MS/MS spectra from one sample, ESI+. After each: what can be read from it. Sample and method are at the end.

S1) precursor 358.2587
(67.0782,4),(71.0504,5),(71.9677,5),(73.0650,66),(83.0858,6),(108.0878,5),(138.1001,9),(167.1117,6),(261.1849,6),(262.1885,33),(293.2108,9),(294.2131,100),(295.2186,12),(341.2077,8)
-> Ion formula probably C19H36NO5+. This scan alone may not settle the call. Much of the strong signal is not assigned to this ion. It comes off at 221 s.

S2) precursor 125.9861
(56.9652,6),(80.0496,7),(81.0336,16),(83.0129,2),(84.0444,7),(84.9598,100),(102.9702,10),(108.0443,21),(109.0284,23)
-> Likely calcium adduct ion: CaC3H4NO2+. Estimated probability 0.65. It comes off at 221 s.

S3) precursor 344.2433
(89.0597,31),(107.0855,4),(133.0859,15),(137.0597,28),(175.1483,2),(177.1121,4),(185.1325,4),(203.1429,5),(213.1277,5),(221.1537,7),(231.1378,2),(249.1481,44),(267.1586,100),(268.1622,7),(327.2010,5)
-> Ion C18H34NO5+, likely [M+NH4]+ of C18H30O5; structure open. This scan alone may not settle the call. Estimated probability 0.91. It comes off at 213 s.
Peak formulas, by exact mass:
  107.0855 C8H11+
  137.0597 C8H9O2+
  185.1325 C14H17+
  213.1277 C15H17O+
  249.1481 C15H21O3+ (C3H13NO2 lost)
  267.1586 C15H23O4+ (C3H11NO lost)

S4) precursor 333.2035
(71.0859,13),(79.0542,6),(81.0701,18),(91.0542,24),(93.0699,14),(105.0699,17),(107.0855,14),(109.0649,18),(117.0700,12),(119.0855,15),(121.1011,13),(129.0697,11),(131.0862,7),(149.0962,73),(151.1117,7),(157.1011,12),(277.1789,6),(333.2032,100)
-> Small ions: 131.0862 C10H11+, 129.0697 C10H9+, 121.1011 C9H13+, 119.0855 C9H11+, 117.0700 C9H9+, 107.0855 C8H11+, 105.0699 C8H9+, 93.0699 C7H9+, 91.0542 C7H7+, 81.0701 C6H9+, 79.0542 C6H7+, 71.0859 C5H11+. Ranked ion formulas (unconfirmed): C18H30NaO4+ (score 0.27, explains 100%). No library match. It comes off at 238 s.

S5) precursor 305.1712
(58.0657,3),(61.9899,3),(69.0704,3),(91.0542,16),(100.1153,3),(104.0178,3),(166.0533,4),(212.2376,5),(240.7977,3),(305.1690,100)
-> Small ions: 91.0542 C7H7+, 69.0704 C5H9+, 58.0657 C3H8N+. No formula scored well. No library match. It comes off at 234 s.

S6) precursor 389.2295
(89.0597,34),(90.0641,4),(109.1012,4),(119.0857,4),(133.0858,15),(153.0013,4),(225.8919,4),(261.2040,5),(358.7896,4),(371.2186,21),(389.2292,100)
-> Ion C21H34NaO5+, likely [M+Na]+ of C21H34O5; structure open. Estimated probability 0.74. It comes off at 230 s.
Chance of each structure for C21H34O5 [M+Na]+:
  Arbaprostil, CCCCCC(C)(O)C=CC1C(O)CC(=O)C1CC=CCCCC(=O)O (30%)
  CC12CCC(O)CC1CCC1C2C(O)CC2(C)C1CCC2(O)C(=O)CO (4%)
  none of these (66%)
Peak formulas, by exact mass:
  109.1012 C8H13+
  119.0857 C9H11+
  371.2186 C21H32NaO4+ (H2O lost)
  389.2292 precursor

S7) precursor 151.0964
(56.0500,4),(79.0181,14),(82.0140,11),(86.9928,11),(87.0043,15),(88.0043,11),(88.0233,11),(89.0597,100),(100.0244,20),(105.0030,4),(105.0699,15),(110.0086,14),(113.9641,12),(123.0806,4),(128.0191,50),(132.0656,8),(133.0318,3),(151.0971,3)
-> [M+H]+ of C6H14O4, probably Triethylene glycol, OCCOCCOCCO. Much of the strong signal is not assigned to this ion. It comes off at 209 s.

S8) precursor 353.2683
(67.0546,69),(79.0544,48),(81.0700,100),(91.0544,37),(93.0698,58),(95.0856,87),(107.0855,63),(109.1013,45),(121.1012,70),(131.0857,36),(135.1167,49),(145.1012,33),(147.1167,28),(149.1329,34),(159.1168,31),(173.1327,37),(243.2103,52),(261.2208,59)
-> A weak lead: MG 18:3, C21H36O4, [M+H]+. Estimated probability 0.57. It comes off at 218 s.
Peak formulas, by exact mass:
  67.0546 C5H7+
  79.0544 C6H7+
  81.0700 C6H9+
  91.0544 C7H7+
  93.0698 C7H9+
  95.0856 C7H11+
  107.0855 C8H11+
  109.1013 C8H13+
  121.1012 C9H13+
  131.0857 C10H11+
  135.1167 C10H15+
  145.1012 C11H13+
  147.1167 C11H15+
  149.1329 C11H17+
  159.1168 C12H15+
  173.1327 C13H17+
  243.2103 C18H27+
  261.2208 C18H29O+ (C3H8O3 lost)

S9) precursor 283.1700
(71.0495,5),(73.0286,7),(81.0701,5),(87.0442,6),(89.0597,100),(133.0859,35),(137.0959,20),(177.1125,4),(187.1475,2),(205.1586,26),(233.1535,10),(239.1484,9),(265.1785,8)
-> Small ions: 89.0597 C4H9O2+, 87.0442 C4H7O2+, 73.0286 C3H5O2+. No formula scored well. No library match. It comes off at 236 s.

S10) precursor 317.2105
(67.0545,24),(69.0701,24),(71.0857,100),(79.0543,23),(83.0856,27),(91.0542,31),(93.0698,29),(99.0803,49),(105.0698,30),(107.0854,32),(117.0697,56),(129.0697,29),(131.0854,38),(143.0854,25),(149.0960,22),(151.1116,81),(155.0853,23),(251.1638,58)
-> Ion formula probably C18H30NaO3+. Another ion of the same compound would help confirm this. Estimated probability 0.77. It comes off at 229 s.
Peak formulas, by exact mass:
  67.0545 C5H7+
  69.0701 C5H9+
  71.0857 C5H11+
  79.0543 C6H7+
  83.0856 C6H11+
  91.0542 C7H7+
  93.0698 C7H9+
  99.0803 C6H11O+
  105.0698 C8H9+
  107.0854 C8H11+
  117.0697 C9H9+
  129.0697 C10H9+
  131.0854 C10H11+
  143.0854 C11H11+
  149.0960 C10H13O+
  151.1116 C10H15O+
  155.0853 C12H11+
  251.1638 C15H23O3+ (C3H7Na lost)

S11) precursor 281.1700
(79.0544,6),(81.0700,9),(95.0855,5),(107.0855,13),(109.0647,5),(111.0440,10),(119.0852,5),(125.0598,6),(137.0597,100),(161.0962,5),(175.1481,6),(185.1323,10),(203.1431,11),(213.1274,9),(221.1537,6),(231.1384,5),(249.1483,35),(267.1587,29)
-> Ion formula probably C14H26NaO4+. This scan alone may not settle the call. Estimated probability 0.72. It comes off at 217 s.
Chance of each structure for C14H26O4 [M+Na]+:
  Tetradecanedioic acid, O=C(O)CCCCCCCCCCCCC(=O)O (11%)
  none of these (89%)
Peak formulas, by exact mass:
  79.0544 C6H7+
  81.0700 C6H9+
  95.0855 C7H11+
  107.0855 C8H11+
  109.0647 C7H9O+
  111.0440 C6H7O2+
  119.0852 C9H11+
  125.0598 C7H9O2+
  137.0597 C8H9O2+
  161.0962 C11H13O+
  175.1481 C13H19+
  185.1323 C14H17+ (H9NaO4 lost)
  203.1431 C14H19O+ (H7NaO3 lost)
  221.1537 C14H21O2+ (H5NaO2 lost)

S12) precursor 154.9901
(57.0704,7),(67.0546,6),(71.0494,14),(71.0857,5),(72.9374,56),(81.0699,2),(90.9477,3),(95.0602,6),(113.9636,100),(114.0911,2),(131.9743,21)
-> Reads as inorganic or metal-containing ion. Estimated probability 0.80. It comes off at 212 s.

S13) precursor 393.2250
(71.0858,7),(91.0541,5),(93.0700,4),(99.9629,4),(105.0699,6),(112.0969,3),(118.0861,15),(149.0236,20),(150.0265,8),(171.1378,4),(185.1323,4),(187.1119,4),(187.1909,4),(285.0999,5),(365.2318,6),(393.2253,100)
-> Ion formula probably C22H33O6+. This scan alone may not settle the call. Estimated probability 0.68. It comes off at 207 s.
Peak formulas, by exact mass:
  71.0858 C5H11+
  91.0541 C7H7+
  93.0700 C7H9+
  105.0699 C8H9+
  149.0236 C8H5O3+
  171.1378 C10H19O2+
  185.1323 C14H17+
  187.1119 C13H15O+
  365.2318 C21H33O5+ (CO lost)
  393.2253 precursor

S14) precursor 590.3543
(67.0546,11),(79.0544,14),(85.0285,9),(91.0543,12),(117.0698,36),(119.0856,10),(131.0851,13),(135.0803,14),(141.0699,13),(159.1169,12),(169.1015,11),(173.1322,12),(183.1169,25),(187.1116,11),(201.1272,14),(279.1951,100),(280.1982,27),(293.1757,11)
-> Ion formula probably C29H52NO11+. This scan alone may not settle the call. Estimated probability 0.73. It comes off at 205 s.
Peak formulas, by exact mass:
  67.0546 C5H7+
  79.0544 C6H7+
  85.0285 C4H5O2+
  91.0543 C7H7+
  117.0698 C9H9+
  119.0856 C9H11+
  131.0851 C10H11+
  135.0803 C9H11O+
  141.0699 C11H9+
  159.1169 C12H15+
  169.1015 C13H13+
  173.1322 C13H17+
  183.1169 C14H15+
  187.1116 C13H15O+
  201.1272 C14H17O+
  279.1951 C17H27O3+
  293.1757 C17H25O4+

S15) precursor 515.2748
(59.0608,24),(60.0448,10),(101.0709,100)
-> Small ions: 101.0709 C4H9N2O+, 60.0448 C2H6NO+, 59.0608 C2H7N2+. Ranked ion formulas (unconfirmed): C28H39N2O7+ (score 0.23, explains 94%). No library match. It comes off at 233 s.

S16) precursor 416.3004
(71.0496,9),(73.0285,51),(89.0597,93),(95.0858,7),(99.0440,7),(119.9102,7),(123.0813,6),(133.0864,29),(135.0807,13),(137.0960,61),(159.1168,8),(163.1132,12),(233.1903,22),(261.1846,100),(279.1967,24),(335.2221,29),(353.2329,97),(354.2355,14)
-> Ion formula probably C22H42NO6+. This scan alone may not settle the call. Estimated probability 0.74. It comes off at 207 s.
Peak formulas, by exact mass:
  71.0496 C4H7O+
  73.0285 C3H5O2+
  95.0858 C7H11+
  99.0440 C5H7O2+
  123.0813 C8H11O+
  135.0807 C9H11O+
  137.0960 C9H13O+
  159.1168 C12H15+
  335.2221 C20H31O4+ (C2H11NO2 lost)
  353.2329 C20H33O5+ (C2H9NO lost)

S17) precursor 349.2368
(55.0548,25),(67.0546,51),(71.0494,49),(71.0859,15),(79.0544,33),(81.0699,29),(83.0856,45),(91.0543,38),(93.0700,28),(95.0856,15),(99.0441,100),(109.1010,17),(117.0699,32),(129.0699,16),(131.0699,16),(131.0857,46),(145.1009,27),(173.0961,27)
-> A weak lead: FA 20:5;O2 methyl ester, C21H32O4, [M+H]+. Estimated probability 0.50. It comes off at 232 s.
Peak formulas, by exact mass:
  55.0548 C4H7+
  67.0546 C5H7+
  71.0494 C4H7O+
  71.0859 C5H11+
  79.0544 C6H7+
  81.0699 C6H9+
  83.0856 C6H11+
  91.0543 C7H7+
  93.0700 C7H9+
  95.0856 C7H11+
  99.0441 C5H7O2+
  109.1010 C8H13+
  117.0699 C9H9+
  129.0699 C10H9+
  131.0699 C6H11O3+
  131.0857 C10H11+
  145.1009 C11H13+
  173.0961 C12H13O+

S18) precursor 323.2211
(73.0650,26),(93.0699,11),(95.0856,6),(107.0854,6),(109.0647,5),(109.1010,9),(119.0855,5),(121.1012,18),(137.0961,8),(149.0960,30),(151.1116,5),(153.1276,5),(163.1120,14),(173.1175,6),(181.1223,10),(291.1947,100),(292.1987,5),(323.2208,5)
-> A weak lead: FA 18:4;O2 methyl ester, C19H30O4, [M+H]+. Estimated probability 0.54. It comes off at 220 s.
Peak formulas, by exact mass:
  73.0650 C4H9O+
  93.0699 C7H9+
  95.0856 C7H11+
  107.0854 C8H11+
  109.0647 C7H9O+
  109.1010 C8H13+
  119.0855 C9H11+
  121.1012 C9H13+
  137.0961 C9H13O+
  149.0960 C10H13O+
  151.1116 C10H15O+
  153.1276 C10H17O+
  163.1120 C11H15O+
  173.1175 C9H17O3+
  181.1223 C11H17O2+
  291.1947 C18H27O3+ (CH4O lost)
  323.2208 precursor

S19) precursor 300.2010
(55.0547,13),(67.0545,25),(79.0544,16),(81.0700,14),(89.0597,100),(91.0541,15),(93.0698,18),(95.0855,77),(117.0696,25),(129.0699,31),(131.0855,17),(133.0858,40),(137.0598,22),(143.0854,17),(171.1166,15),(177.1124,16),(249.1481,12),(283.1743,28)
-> [M+NH4]+ of C12H26O7, probably Hexaethylene glycol, OCCOCCOCCOCCOCCOCCO. This scan alone may not settle the call. Estimated probability 0.80. It comes off at 213 s.
Chance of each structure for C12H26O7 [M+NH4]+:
  Hexaethylene glycol, OCCOCCOCCOCCOCCOCCO (80%)
  none of these (20%)
Peak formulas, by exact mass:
  55.0547 C4H7+
  67.0545 C5H7+
  79.0544 C6H7+
  81.0700 C6H9+
  89.0597 C4H9O2+ from *CCOCCO
  91.0541 C7H7+
  93.0698 C7H9+
  95.0855 C7H11+
  117.0696 C9H9+
  129.0699 C10H9+
  131.0855 C10H11+
  133.0858 C6H13O3+ from *CCOCCOCCO
  137.0598 C8H9O2+
  143.0854 C11H11+
  283.1743 C12H27O7+ (NH3 lost)

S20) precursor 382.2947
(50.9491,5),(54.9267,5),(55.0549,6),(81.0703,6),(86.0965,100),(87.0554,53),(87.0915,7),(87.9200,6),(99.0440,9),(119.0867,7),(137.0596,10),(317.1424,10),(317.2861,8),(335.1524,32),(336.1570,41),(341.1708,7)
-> Ion formula probably C22H40NO4+. Much of the strong signal is not assigned to this ion. It comes off at 225 s.

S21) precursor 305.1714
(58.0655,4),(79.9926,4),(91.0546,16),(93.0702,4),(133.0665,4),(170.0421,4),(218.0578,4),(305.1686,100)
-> Small ions: 93.0702 C7H9+, 91.0546 C7H7+, 58.0655 C3H8N+. No formula scored well. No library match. It comes off at 211 s.

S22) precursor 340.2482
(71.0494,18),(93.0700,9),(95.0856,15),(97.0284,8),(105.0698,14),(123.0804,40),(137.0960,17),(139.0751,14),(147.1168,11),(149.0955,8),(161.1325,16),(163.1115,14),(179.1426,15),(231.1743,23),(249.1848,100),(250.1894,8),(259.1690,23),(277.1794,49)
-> Ion C19H34NO4+, likely [M+NH4]+ of C19H30O4; structure open. Estimated probability 0.82. It comes off at 206 s.
Peak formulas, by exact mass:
  71.0494 C4H7O+
  93.0700 C7H9+
  95.0856 C7H11+
  97.0284 C5H5O2+
  105.0698 C8H9+
  123.0804 C8H11O+
  137.0960 C9H13O+
  139.0751 C8H11O2+
  147.1168 C11H15+
  149.0955 C10H13O+
  161.1325 C12H17+
  163.1115 C11H15O+
  179.1426 C12H19O+
  231.1743 C16H23O+
  249.1848 C16H25O2+ (C3H9NO2 lost)
  259.1690 C17H23O2+ (C2H11NO2 lost)
  277.1794 C17H25O3+ (C2H9NO lost)

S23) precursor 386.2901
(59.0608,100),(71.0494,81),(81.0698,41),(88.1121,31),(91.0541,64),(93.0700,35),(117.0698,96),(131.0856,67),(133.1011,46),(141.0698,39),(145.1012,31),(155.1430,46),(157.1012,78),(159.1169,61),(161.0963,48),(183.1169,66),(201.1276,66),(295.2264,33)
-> Ion formula probably C21H40NO5+. This scan alone may not settle the call. Estimated probability 0.80. It comes off at 217 s.
Peak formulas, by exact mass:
  71.0494 C4H7O+
  81.0698 C6H9+
  88.1121 C5H14N+
  91.0541 C7H7+
  93.0700 C7H9+
  117.0698 C9H9+
  131.0856 C10H11+
  133.1011 C10H13+
  141.0698 C11H9+
  145.1012 C11H13+
  155.1430 C10H19O+
  157.1012 C12H13+
  159.1169 C12H15+
  161.0963 C11H13O+
  183.1169 C14H15+
  201.1276 C14H17O+
  295.2264 C18H31O3+ (C3H9NO2 lost)

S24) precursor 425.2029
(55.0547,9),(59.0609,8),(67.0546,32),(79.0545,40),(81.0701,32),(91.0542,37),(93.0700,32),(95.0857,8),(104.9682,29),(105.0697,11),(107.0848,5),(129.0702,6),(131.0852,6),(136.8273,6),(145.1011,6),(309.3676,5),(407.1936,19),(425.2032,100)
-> Mass differences fit H2O to 407.1936. Small ions: 145.1011 C11H13+, 131.0852 C10H11+, 129.0702 C10H9+, 107.0848 C8H11+, 105.0697 C8H9+, 95.0857 C7H11+, 93.0700 C7H9+, 91.0542 C7H7+, 81.0701 C6H9+, 79.0545 C6H7+, 67.0546 C5H7+, 59.0609 C2H7N2+, 55.0547 C4H7+. Ranked ion formulas (unconfirmed): C19H29N4O7+ (score 0.46, explains 82%). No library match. It comes off at 211 s.

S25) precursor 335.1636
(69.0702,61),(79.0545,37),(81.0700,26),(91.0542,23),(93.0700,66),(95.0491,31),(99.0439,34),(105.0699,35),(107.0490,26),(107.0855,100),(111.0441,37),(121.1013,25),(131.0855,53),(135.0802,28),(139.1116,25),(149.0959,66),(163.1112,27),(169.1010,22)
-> Ranked ion formulas (unconfirmed): C22H23O3+ (score 0.82, explains 100%); C14H27N2O5S+ (score 0.11, explains 100%). If C22H23O3+: fragments: 169.1010 C13H13+, 163.1112 C11H15O+, 149.0959 C10H13O+, 139.1116 C9H15O+, 135.0802 C9H11O+, 131.0855 C10H11+, 121.1013 C9H13+, 111.0441 C6H7O2+, 107.0855 C8H11+, 107.0490 C7H7O+, 105.0699 C8H9+, 99.0439 C5H7O2+, 95.0491 C6H7O+, 93.0700 C7H9+, 91.0542 C7H7+, 81.0700 C6H9+, 79.0545 C6H7+, 69.0702 C5H9+. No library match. It comes off at 228 s.

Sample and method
Source given for the study: environmental samples
Mass spectrometer: Q Exactive
Preparation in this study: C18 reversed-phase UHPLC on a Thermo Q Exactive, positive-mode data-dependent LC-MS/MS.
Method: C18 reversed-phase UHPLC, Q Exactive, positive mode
Data set: EMP 500 Metabolomics
Repository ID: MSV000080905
